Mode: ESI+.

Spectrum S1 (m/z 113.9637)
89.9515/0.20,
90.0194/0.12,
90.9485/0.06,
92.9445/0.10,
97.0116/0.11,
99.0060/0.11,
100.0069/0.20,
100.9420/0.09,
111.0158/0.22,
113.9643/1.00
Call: Probably not a sample metabolite as such: iron adduct ion, FeC2H4NO+. This scan alone may not settle the call. RT = 483 s

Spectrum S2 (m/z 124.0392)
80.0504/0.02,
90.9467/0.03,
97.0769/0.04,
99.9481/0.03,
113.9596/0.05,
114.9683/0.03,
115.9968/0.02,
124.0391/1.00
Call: Ion formula C6H6NO2+; adduct and structure open. This scan alone may not settle the call. RT = 483 s

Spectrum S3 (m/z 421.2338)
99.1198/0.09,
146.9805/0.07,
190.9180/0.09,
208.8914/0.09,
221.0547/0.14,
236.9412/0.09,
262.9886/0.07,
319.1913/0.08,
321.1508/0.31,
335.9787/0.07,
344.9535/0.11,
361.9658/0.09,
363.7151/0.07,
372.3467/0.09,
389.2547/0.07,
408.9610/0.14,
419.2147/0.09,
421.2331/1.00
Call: Tentative composition C18H39NaO7P+. RT = 477 s

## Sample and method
MS platform: maXis
Study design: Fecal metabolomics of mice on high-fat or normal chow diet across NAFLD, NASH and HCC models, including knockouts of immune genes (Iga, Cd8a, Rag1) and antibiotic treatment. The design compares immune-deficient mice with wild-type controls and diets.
Sample metadata: run type: blank; method: reverse phase C18, ESI positive, maXis Impact HD
Project: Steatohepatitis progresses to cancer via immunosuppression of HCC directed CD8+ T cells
